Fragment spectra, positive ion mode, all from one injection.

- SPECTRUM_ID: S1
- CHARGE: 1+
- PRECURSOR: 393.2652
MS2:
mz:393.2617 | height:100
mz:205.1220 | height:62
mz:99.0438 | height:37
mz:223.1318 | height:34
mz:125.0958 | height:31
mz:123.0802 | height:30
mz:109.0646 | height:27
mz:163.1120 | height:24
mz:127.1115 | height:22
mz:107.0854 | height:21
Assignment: Ion formula probably C23H37O5+. Eluted at 4.8 min.
Annotated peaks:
  m/z 393.2617 C23H37O5+ (precursor)
  m/z 223.1318 C13H19O3+
  m/z 205.1220 C13H17O2+
  m/z 163.1120 C11H15O+
  m/z 127.1115 C8H15O+
  m/z 125.0958 C8H13O+
  m/z 123.0802 C8H11O+
  m/z 109.0646 C7H9O+
  m/z 107.0854 C8H11+
  m/z 99.0438 C5H7O2+

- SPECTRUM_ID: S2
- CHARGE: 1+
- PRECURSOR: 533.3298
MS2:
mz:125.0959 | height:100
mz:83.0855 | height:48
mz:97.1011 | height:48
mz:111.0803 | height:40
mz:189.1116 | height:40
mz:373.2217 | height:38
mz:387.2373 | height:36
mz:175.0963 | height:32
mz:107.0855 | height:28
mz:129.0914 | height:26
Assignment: Ion formula probably C27H49O10+. Eluted at 4.8 min.
Annotated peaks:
  m/z 387.2373 C20H35O7+
  m/z 373.2217 C19H33O7+
  m/z 189.1116 C9H17O4+
  m/z 175.0963 C8H15O4+
  m/z 129.0914 C7H13O2+
  m/z 125.0959 C8H13O+
  m/z 111.0803 C7H11O+
  m/z 107.0855 C8H11+
  m/z 97.1011 C7H13+
  m/z 83.0855 C6H11+

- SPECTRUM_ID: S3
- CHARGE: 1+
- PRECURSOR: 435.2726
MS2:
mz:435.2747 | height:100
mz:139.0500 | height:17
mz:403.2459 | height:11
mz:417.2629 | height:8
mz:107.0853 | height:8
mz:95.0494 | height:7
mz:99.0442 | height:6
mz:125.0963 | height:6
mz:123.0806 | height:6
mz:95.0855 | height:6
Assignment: Ion formula C25H39O6+; adduct and structure open. A better scan would help confirm this. Eluted at 4.8 min.
Annotated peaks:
  m/z 435.2747 C25H39O6+ (precursor)
  m/z 417.2629 C25H37O5+
  m/z 403.2459 C24H35O5+
  m/z 125.0963 C8H13O+
  m/z 123.0806 C8H11O+
  m/z 107.0853 C8H11+
  m/z 99.0442 C5H7O2+
  m/z 95.0855 C7H11+
  m/z 95.0494 C6H7O+

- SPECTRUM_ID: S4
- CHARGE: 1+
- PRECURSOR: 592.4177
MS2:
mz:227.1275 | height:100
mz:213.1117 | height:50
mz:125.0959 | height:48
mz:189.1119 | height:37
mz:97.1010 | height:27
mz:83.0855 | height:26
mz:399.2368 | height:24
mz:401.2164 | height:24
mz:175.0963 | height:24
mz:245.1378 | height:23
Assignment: Low-mass fragments fit 125.0959 C8H13O+, 97.1010 C7H13+, 83.0855 C6H11+. Formula candidates: C34H58NO7+ (score 0.22, explains 83%); C32H59NNaO7+ (score 0.11, explains 83%). Eluted at 4.8 min.

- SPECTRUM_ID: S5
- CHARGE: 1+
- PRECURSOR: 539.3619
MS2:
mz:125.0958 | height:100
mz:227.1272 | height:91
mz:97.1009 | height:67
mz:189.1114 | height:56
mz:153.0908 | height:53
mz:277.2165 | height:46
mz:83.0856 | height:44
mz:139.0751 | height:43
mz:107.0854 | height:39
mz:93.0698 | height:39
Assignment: Low-mass fragments fit 125.0958 C8H13O+, 107.0854 C8H11+, 97.1009 C7H13+, 93.0698 C7H9+, 83.0856 C6H11+. Formula candidates: C28H51N4O4S+ (score 0.17, explains 96%). Eluted at 4.9 min.

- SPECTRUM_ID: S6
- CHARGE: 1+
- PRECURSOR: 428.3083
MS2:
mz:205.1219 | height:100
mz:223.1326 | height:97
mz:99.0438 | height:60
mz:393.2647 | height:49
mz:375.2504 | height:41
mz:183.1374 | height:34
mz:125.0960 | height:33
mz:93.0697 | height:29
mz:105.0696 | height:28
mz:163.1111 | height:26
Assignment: Low-mass fragments fit 125.0960 C8H13O+, 105.0696 C8H9+, 99.0438 C5H7O2+, 93.0697 C7H9+. Eluted at 4.9 min.

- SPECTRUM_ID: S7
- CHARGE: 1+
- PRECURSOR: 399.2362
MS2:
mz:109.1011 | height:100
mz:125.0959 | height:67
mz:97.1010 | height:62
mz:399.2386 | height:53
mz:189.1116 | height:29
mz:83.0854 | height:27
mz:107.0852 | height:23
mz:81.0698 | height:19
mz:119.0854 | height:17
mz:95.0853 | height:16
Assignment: C21H35O7+; most likely C21H34O7 as [M+H]+. No structure assigned. Eluted at 4.9 min.
Annotated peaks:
  m/z 399.2386 C21H35O7+ (precursor)
  m/z 189.1116 C9H17O4+
  m/z 125.0959 C8H13O+
  m/z 119.0854 C9H11+
  m/z 109.1011 C8H13+
  m/z 107.0852 C8H11+
  m/z 97.1010 C7H13+
  m/z 95.0853 C7H11+
  m/z 83.0854 C6H11+
  m/z 81.0698 C6H9+

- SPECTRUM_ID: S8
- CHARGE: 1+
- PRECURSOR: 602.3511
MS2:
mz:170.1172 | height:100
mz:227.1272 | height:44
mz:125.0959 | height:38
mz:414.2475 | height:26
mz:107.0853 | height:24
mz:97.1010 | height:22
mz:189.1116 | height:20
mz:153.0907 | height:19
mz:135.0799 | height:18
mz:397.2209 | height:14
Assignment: Ion formula probably C30H52NO11+. Eluted at 4.9 min.
Annotated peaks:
  m/z 414.2475 C21H36NO7+
  m/z 397.2209 C21H33O7+
  m/z 227.1272 C12H19O4+
  m/z 189.1116 C9H17O4+
  m/z 170.1172 C9H16NO2+
  m/z 153.0907 C9H13O2+
  m/z 135.0799 C9H11O+
  m/z 125.0959 C8H13O+
  m/z 107.0853 C8H11+
  m/z 97.1010 C7H13+

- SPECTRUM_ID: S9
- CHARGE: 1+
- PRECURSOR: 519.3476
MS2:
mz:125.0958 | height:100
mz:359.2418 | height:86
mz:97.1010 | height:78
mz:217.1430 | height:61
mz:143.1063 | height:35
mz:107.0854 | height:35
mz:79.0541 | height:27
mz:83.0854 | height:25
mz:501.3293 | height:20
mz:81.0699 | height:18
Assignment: Low-mass fragments fit 143.1063 C8H15O2+, 125.0958 C8H13O+, 107.0854 C8H11+, 97.1010 C7H13+, 83.0854 C6H11+, 81.0699 C6H9+, 79.0541 C6H7+. Eluted at 4.9 min.

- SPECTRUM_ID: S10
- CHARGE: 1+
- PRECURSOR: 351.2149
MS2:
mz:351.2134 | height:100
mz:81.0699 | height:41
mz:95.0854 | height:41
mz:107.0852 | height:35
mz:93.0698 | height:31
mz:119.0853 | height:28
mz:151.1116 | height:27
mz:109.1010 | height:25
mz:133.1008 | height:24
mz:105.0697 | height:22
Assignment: Ion formula probably C18H32NaO5+. Eluted at 4.9 min.
Annotated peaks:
  m/z 351.2134 C18H32NaO5+ (precursor)
  m/z 151.1116 C10H15O+
  m/z 133.1008 C10H13+
  m/z 119.0853 C9H11+
  m/z 109.1010 C8H13+
  m/z 107.0852 C8H11+
  m/z 105.0697 C8H9+
  m/z 95.0854 C7H11+
  m/z 93.0698 C7H9+
  m/z 81.0699 C6H9+

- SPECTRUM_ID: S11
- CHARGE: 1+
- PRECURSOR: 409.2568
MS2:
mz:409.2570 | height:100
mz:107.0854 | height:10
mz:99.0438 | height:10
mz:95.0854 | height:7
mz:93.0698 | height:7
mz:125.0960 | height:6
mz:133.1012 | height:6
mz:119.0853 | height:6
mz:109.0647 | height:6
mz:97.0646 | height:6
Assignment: Ion formula probably C23H37O6+. A better scan would help confirm this. Eluted at 4.9 min.
Annotated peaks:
  m/z 409.2570 C23H37O6+ (precursor)
  m/z 133.1012 C10H13+
  m/z 125.0960 C8H13O+
  m/z 119.0853 C9H11+
  m/z 109.0647 C7H9O+
  m/z 107.0854 C8H11+
  m/z 99.0438 C5H7O2+
  m/z 97.0646 C6H9O+
  m/z 95.0854 C7H11+
  m/z 93.0698 C7H9+

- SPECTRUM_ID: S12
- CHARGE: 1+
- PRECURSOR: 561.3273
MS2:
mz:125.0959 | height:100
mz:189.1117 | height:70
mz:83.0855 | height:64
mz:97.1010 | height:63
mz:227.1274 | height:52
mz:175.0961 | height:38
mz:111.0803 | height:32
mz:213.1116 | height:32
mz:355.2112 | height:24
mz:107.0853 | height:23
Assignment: Ion formula probably C28H49O11+. Eluted at 4.9 min.
Annotated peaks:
  m/z 355.2112 C19H31O6+
  m/z 227.1274 C12H19O4+
  m/z 213.1116 C11H17O4+
  m/z 189.1117 C9H17O4+
  m/z 175.0961 C8H15O4+
  m/z 125.0959 C8H13O+
  m/z 111.0803 C7H11O+
  m/z 107.0853 C8H11+
  m/z 97.1010 C7H13+
  m/z 83.0855 C6H11+

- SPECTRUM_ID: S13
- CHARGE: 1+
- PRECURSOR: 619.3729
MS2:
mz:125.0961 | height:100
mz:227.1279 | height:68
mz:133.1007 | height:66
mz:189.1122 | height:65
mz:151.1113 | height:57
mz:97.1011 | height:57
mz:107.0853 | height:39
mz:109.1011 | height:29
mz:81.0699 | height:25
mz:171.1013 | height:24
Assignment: [M+H]+ of C28H58O12S; a weak lead is CCCCCCCCCCCCOCCOCCOCCOCCOCCOCCOCCOCCOS(=O)(=O)O or something close to it. A better scan would help confirm this. Eluted at 4.9 min.
Possible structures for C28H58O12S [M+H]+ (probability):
  CCCCCCCCCCCCOCCOCCOCCOCCOCCOCCOCCOCCOS(=O)(=O)O (51%)
  not listed (49%)
Annotated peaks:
  m/z 227.1279 C12H19O4+
  m/z 189.1122 C9H17O4+
  m/z 171.1013 C9H15O3+
  m/z 151.1113 C10H15O+
  m/z 133.1007 C10H13+
  m/z 125.0961 C8H13O+
  m/z 109.1011 C8H13+
  m/z 107.0853 C8H11+
  m/z 97.1011 C7H13+
  m/z 81.0699 C6H9+

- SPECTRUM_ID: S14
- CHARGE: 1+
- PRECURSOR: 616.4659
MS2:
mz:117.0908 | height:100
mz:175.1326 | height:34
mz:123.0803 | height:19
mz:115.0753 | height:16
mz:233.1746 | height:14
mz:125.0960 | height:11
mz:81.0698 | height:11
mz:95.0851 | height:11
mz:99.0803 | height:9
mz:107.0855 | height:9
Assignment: [M+NH4]+ of C30H62O11; best candidate, uncertain: PPG (10), CC(O)COC(C)COC(C)COC(C)COC(C)COC(C)COC(C)COC(C)COC(C)COC(C)CO. Eluted at 4.9 min.
Possible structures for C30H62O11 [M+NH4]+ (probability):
  PPG (10), CC(O)COC(C)COC(C)COC(C)COC(C)COC(C)COC(C)COC(C)COC(C)COC(C)CO (67%)
  CC(O)COC(C)COC(C)COC(C)COC(C)COCC(C)OCC(C)OCC(C)OCC(C)OCC(C)O (7%)
  not listed (26%)
Annotated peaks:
  m/z 233.1746 C12H25O4+
  m/z 175.1326 C9H19O3+
  m/z 125.0960 C8H13O+
  m/z 123.0803 C8H11O+
  m/z 117.0908 C6H13O2+
  m/z 115.0753 C6H11O2+
  m/z 107.0855 C8H11+
  m/z 99.0803 C6H11O+
  m/z 95.0851 C7H11+
  m/z 81.0698 C6H9+

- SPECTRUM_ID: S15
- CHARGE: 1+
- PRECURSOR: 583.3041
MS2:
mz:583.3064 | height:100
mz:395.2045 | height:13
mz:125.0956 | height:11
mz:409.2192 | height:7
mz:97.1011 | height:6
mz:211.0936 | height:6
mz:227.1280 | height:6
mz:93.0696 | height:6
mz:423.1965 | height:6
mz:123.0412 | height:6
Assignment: Low-mass fragments fit 125.0956 C8H13O+, 97.1011 C7H13+, 93.0696 C7H9+. Eluted at 5.0 min.

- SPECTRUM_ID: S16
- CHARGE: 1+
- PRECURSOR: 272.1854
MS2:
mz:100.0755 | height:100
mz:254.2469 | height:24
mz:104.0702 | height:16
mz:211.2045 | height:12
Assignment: Ion formula probably C14H26NO4+. Eluted at 5.0 min.
Annotated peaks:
  m/z 104.0702 C4H10NO2+
  m/z 100.0755 C5H10NO+

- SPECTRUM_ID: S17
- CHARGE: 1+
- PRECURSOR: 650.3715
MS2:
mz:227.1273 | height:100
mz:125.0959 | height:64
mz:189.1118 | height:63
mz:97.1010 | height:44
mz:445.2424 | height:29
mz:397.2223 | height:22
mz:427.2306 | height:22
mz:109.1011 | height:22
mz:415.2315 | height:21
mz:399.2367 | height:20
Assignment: Ion formula probably C31H56NO13+. Eluted at 5.0 min.
Annotated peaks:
  m/z 445.2424 C22H37O9+
  m/z 427.2306 C22H35O8+
  m/z 415.2315 C21H35O8+
  m/z 399.2367 C21H35O7+
  m/z 397.2223 C21H33O7+
  m/z 227.1273 C12H19O4+
  m/z 189.1118 C9H17O4+
  m/z 125.0959 C8H13O+
  m/z 109.1011 C8H13+
  m/z 97.1010 C7H13+

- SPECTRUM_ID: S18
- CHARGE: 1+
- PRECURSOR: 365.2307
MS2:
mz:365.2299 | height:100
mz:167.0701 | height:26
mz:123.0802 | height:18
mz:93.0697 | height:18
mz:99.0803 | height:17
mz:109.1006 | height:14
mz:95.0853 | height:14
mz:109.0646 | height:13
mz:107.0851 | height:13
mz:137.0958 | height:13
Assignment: C21H33O5+; most likely C21H32O5 as [M+H]+. No structure assigned. Eluted at 5.0 min.
Annotated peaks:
  m/z 365.2299 C21H33O5+ (precursor)
  m/z 167.0701 C9H11O3+
  m/z 137.0958 C9H13O+
  m/z 123.0802 C8H11O+
  m/z 109.1006 C8H13+
  m/z 109.0646 C7H9O+
  m/z 107.0851 C8H11+
  m/z 99.0803 C6H11O+
  m/z 95.0853 C7H11+
  m/z 93.0697 C7H9+

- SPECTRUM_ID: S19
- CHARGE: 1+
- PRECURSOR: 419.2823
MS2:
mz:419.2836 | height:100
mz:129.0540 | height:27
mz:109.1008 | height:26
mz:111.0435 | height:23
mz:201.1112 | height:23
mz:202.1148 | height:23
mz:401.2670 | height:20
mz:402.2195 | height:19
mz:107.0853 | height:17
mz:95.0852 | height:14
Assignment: Low-mass fragments fit 109.1008 C8H13+, 107.0853 C8H11+, 95.0852 C7H11+. Formula candidates: C22H43O5S+ (score 0.15, explains 83%). Eluted at 5.0 min.

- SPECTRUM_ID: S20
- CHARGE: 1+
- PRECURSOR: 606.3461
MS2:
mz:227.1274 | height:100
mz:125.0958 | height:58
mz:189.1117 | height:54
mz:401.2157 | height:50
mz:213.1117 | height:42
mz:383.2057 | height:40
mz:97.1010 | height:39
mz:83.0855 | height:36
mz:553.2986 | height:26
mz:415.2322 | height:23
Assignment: Ion formula probably C29H52NO12+. Eluted at 5.1 min.
Annotated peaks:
  m/z 553.2986 C29H45O10+
  m/z 415.2322 C21H35O8+
  m/z 401.2157 C20H33O8+
  m/z 383.2057 C20H31O7+
  m/z 227.1274 C12H19O4+
  m/z 213.1117 C11H17O4+
  m/z 189.1117 C9H17O4+
  m/z 125.0958 C8H13O+
  m/z 97.1010 C7H13+
  m/z 83.0855 C6H11+

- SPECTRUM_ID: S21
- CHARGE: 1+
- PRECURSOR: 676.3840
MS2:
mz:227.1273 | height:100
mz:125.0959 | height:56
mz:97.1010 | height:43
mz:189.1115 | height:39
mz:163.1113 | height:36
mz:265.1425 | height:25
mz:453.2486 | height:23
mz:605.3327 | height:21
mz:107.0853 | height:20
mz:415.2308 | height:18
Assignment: Low-mass fragments fit 163.1113 C11H15O+, 125.0959 C8H13O+, 107.0853 C8H11+, 97.1010 C7H13+. Formula candidates: C40H54NO8+ (score 0.49, explains 92%). Eluted at 5.1 min.

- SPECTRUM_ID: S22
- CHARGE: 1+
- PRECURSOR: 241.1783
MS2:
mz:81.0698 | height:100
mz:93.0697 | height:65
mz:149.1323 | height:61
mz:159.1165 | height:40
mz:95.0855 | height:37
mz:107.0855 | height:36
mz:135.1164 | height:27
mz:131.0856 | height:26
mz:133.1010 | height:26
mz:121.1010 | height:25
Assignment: Tentatively the lipid FA 12:2;O ethyl ester (C14H24O3, [M+H]+). Eluted at 5.1 min.
Annotated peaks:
  m/z 159.1165 C12H15+
  m/z 149.1323 C11H17+
  m/z 135.1164 C10H15+
  m/z 131.0856 C10H11+
  m/z 121.1010 C9H13+
  m/z 107.0855 C8H11+
  m/z 95.0855 C7H11+
  m/z 93.0697 C7H9+
  m/z 81.0698 C6H9+

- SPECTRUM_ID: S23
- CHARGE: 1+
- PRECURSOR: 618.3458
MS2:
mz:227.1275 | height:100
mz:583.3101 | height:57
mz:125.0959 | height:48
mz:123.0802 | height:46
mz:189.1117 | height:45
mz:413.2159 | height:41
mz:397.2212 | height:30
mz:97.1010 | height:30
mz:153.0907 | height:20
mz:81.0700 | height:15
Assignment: Mass differences fit H2O + NH3 to 583.3101. Low-mass fragments fit 125.0959 C8H13O+, 123.0802 C8H11O+, 97.1010 C7H13+, 81.0700 C6H9+. Formula candidates: C30H52NO12+ (score 0.18, explains 93%). Eluted at 5.1 min.

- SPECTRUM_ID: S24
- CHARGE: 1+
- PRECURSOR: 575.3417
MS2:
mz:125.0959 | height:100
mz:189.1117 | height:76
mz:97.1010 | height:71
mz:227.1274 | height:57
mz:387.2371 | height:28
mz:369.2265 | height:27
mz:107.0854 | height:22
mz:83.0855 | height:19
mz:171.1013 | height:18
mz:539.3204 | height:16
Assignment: Ion formula probably C29H51O11+. Eluted at 5.1 min.
Annotated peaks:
  m/z 539.3204 C29H47O9+
  m/z 387.2371 C20H35O7+
  m/z 369.2265 C20H33O6+
  m/z 227.1274 C12H19O4+
  m/z 189.1117 C9H17O4+
  m/z 171.1013 C9H15O3+
  m/z 125.0959 C8H13O+
  m/z 107.0854 C8H11+
  m/z 97.1010 C7H13+
  m/z 83.0855 C6H11+

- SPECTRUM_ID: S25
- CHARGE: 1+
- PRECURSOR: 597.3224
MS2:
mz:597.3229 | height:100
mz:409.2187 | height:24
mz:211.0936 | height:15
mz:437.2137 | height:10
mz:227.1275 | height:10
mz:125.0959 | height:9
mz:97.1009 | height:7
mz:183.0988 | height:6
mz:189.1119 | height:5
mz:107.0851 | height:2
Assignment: Ion formula probably C29H50NaO11+. Eluted at 5.1 min.
Annotated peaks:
  m/z 597.3229 C29H50NaO11+ (precursor)
  m/z 437.2137 C21H34NaO8+
  m/z 409.2187 C20H34NaO7+
  m/z 227.1275 C12H19O4+
  m/z 211.0936 C9H16NaO4+
  m/z 189.1119 C9H17O4+
  m/z 183.0988 C8H16NaO3+
  m/z 125.0959 C8H13O+
  m/z 107.0851 C8H11+
  m/z 97.1009 C7H13+

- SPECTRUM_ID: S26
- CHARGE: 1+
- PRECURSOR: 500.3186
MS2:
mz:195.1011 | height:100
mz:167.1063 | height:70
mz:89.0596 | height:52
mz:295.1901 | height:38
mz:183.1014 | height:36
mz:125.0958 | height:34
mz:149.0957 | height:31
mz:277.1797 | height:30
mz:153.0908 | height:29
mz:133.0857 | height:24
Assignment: C26H46NO8+; most likely C26H42O8 as [M+NH4]+. No structure assigned. A better scan would help confirm this. Eluted at 5.1 min.
Annotated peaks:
  m/z 295.1901 C17H27O4+
  m/z 277.1797 C17H25O3+
  m/z 195.1011 C11H15O3+
  m/z 183.1014 C10H15O3+
  m/z 167.1063 C10H15O2+
  m/z 153.0908 C9H13O2+
  m/z 149.0957 C10H13O+
  m/z 133.0857 C6H13O3+
  m/z 125.0958 C8H13O+
  m/z 89.0596 C4H9O2+

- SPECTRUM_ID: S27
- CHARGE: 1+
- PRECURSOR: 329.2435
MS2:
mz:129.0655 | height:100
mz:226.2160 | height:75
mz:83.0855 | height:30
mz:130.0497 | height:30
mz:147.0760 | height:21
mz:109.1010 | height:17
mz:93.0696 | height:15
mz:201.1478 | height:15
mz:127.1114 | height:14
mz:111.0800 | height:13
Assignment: [M+H]+ of C17H32N2O4; a weak lead is 5-amino-2-(dodecanoylamino)-5-oxopentanoic acid, CCCCCCCCCCCC(=O)NC(CCC(N)=O)C(=O)O or something close to it. Eluted at 5.2 min.
Possible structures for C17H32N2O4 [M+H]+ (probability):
  5-amino-2-(dodecanoylamino)-5-oxopentanoic acid, CCCCCCCCCCCC(=O)NC(CCC(N)=O)C(=O)O (43%)
  5-amino-4-(dodecanoylamino)-5-oxopentanoic acid, CCCCCCCCCCCC(=O)NC(CCC(=O)O)C(N)=O (18%)
  not listed (39%)
Annotated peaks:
  m/z 226.2160 C14H28NO+
  m/z 201.1478 C11H21O3+
  m/z 147.0760 C5H11N2O3+
  m/z 130.0497 C5H8NO3+
  m/z 129.0655 C5H9N2O2+
  m/z 127.1114 C8H15O+
  m/z 111.0800 C7H11O+
  m/z 109.1010 C8H13+
  m/z 93.0696 C7H9+
  m/z 83.0855 C6H11+

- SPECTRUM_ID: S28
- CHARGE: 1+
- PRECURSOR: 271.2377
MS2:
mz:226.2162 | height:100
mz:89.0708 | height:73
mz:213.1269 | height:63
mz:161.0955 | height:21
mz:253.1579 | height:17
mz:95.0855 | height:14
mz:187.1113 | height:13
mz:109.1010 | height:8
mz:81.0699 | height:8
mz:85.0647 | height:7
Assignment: Ion formula probably C15H31N2O2+. Eluted at 5.2 min.
Possible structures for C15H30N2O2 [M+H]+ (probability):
  N-(3-amino-3-oxopropyl)dodecanamide, CCCCCCCCCCCC(=O)NCCC(N)=O (12%)
  N-(1-amino-1-oxopropan-2-yl)dodecanamide, CCCCCCCCCCCC(=O)NC(C)C(N)=O (5%)
  not listed (83%)
Annotated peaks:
  m/z 226.2162 C14H28NO+
  m/z 109.1010 C8H13+
  m/z 95.0855 C7H11+
  m/z 89.0708 C3H9N2O+
  m/z 85.0647 C5H9O+
  m/z 81.0699 C6H9+

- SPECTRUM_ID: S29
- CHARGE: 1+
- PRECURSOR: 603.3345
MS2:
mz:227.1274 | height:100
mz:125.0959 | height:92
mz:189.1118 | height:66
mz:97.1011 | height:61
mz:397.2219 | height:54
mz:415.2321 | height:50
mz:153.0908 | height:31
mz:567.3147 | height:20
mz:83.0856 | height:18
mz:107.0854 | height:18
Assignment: Ion formula probably C30H51O12+. Eluted at 5.2 min.
Annotated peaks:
  m/z 567.3147 C30H47O10+
  m/z 415.2321 C21H35O8+
  m/z 397.2219 C21H33O7+
  m/z 227.1274 C12H19O4+
  m/z 189.1118 C9H17O4+
  m/z 153.0908 C9H13O2+
  m/z 125.0959 C8H13O+
  m/z 107.0854 C8H11+
  m/z 97.1011 C7H13+
  m/z 83.0856 C6H11+

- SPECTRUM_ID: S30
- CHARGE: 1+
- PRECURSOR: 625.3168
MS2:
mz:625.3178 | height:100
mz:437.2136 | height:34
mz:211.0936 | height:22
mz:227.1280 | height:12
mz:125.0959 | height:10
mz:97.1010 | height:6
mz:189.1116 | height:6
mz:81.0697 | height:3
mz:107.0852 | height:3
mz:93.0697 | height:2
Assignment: Ion formula probably C30H50NaO12+. Eluted at 5.2 min.
Annotated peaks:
  m/z 625.3178 C30H50NaO12+ (precursor)
  m/z 437.2136 C21H34NaO8+
  m/z 227.1280 C12H19O4+
  m/z 211.0936 C9H16NaO4+
  m/z 189.1116 C9H17O4+
  m/z 125.0959 C8H13O+
  m/z 107.0852 C8H11+
  m/z 97.1010 C7H13+
  m/z 93.0697 C7H9+
  m/z 81.0697 C6H9+

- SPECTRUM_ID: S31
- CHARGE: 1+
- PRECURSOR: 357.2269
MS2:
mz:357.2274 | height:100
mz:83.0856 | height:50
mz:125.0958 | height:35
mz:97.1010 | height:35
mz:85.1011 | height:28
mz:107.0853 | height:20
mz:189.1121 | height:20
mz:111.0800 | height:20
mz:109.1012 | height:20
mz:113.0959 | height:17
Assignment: C19H33O6+; most likely C19H32O6 as [M+H]+. No structure assigned. A better scan would help confirm this. Eluted at 5.2 min.
Annotated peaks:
  m/z 357.2274 C19H33O6+ (precursor)
  m/z 189.1121 C9H17O4+
  m/z 125.0958 C8H13O+
  m/z 113.0959 C7H13O+
  m/z 111.0800 C7H11O+
  m/z 109.1012 C8H13+
  m/z 107.0853 C8H11+
  m/z 97.1010 C7H13+
  m/z 85.1011 C6H13+
  m/z 83.0856 C6H11+

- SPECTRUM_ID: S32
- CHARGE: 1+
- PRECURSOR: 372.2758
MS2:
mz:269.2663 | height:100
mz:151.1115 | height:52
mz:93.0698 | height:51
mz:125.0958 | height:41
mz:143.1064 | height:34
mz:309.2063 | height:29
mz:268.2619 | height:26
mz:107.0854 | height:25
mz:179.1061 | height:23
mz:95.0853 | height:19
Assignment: Low-mass fragments fit 151.1115 C10H15O+, 143.1064 C8H15O2+, 125.0958 C8H13O+, 107.0854 C8H11+, 95.0853 C7H11+, 93.0698 C7H9+. Eluted at 5.2 min.

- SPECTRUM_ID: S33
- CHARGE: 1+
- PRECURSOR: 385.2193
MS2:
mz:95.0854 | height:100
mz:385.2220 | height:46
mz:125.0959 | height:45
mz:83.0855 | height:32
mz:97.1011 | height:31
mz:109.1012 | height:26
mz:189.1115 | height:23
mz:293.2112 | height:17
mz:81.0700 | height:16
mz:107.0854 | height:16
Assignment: Low-mass fragments fit 125.0959 C8H13O+, 109.1012 C8H13+, 107.0854 C8H11+, 97.1011 C7H13+, 95.0854 C7H11+, 83.0855 C6H11+, 81.0700 C6H9+. Formula candidates: C18H34NaO7+ (score 0.17, explains 100%). Eluted at 5.2 min.

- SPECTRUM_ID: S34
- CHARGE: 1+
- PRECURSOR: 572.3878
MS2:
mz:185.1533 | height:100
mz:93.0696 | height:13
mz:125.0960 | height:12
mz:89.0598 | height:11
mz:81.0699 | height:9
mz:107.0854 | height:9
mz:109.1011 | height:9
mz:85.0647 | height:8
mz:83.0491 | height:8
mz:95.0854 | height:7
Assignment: Low-mass fragments fit 125.0960 C8H13O+, 109.1011 C8H13+, 107.0854 C8H11+, 95.0854 C7H11+, 93.0696 C7H9+, 89.0598 C4H9O2+, 85.0647 C5H9O+, 83.0491 C5H7O+, 81.0699 C6H9+. Eluted at 5.3 min.

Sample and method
Source given for the study: Homo sapiens
Instrument: Q Exactive
Material: surface swab
Setting: house
Extract: ethanol
Title: Homechem LCMS data
